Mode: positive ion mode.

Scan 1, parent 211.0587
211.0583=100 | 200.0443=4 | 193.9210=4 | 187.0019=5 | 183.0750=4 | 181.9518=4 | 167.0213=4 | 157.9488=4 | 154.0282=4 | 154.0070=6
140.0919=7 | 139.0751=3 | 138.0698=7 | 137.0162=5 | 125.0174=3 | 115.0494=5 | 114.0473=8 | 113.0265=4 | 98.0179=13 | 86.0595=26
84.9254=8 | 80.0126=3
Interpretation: No annotation. Retention time: 4.2 min.

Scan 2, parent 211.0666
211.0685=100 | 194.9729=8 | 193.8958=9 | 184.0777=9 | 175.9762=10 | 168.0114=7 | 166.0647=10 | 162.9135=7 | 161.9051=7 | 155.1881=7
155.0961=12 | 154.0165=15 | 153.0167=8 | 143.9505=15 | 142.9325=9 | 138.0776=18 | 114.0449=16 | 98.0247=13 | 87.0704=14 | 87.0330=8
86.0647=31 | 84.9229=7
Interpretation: Not annotated. Retention time: 4.9 min.

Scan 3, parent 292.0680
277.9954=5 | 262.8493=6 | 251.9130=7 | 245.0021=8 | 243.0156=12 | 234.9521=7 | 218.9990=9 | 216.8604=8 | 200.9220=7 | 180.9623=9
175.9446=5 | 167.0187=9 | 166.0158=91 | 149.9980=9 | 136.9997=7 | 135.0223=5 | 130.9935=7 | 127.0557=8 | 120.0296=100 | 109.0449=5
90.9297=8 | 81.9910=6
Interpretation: Ranked ion formulas (unconfirmed): C11H18NO4S2+ (62% of fragment height). Retention time: 3.9 min.

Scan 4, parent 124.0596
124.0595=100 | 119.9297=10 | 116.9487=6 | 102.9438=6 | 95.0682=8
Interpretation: Best ion formula, uncertain: C3H10NO4+. This scan alone may not settle the call. Retention time: 7.0 min.

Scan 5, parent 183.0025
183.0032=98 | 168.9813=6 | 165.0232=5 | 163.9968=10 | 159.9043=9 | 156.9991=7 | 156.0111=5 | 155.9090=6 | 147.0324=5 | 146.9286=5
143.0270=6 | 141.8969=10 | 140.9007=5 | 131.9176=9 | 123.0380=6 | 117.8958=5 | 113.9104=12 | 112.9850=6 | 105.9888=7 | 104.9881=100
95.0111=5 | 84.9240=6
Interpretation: Likely inorganic or metal-containing ion. Estimated probability 0.80. Retention time: 3.9 min.

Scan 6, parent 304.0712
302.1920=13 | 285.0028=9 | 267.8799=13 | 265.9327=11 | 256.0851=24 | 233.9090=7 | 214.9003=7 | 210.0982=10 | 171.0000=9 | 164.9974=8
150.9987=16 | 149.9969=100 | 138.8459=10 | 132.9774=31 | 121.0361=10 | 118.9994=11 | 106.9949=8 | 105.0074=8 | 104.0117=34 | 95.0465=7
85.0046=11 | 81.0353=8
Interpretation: No annotation. Retention time: 4.2 min.

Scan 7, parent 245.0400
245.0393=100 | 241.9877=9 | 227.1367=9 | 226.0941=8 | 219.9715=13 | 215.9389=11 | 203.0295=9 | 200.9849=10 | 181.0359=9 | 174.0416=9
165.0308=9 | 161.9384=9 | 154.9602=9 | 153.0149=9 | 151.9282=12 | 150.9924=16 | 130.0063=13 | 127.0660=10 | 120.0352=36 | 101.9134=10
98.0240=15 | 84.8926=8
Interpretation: Losses from the precursor: C2H2O to 203.0295. By mass alone: 98.0240 C4H4NO2+. Retention time: 5.0 min.

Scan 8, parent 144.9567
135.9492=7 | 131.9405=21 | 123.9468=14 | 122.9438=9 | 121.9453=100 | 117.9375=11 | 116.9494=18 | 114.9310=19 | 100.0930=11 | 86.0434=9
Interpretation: Likely inorganic or metal-containing ion. Estimated probability 0.80. Retention time: 7.7 min.

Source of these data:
Species: Escherichia coli
Mass spectrometer: maXis 4G
Material: culture supernatant
Extract: solid-phase extraction, methanol eluate
Medium: tryptic soy broth
Dataset: AMG Bloom Attack
MassIVE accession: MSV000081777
